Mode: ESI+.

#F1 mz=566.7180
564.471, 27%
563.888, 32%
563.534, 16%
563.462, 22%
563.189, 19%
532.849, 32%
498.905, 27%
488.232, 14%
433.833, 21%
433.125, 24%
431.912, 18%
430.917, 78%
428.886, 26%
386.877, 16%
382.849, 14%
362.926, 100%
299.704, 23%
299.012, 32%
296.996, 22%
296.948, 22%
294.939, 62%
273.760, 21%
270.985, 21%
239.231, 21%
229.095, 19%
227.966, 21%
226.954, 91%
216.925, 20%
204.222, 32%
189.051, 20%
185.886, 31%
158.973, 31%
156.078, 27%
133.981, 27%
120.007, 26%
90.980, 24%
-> Reads as inorganic or metal-containing ion. (p = 0.65). RT = 10.1 min

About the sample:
Species: Homo sapiens
Instrument: maXis
Sample: extract: ethanol-water (1:1); clinical group: healthy; method: electrospray ionization (positive), C18 reverse phase, maXis Impact; material: skin swab
Study: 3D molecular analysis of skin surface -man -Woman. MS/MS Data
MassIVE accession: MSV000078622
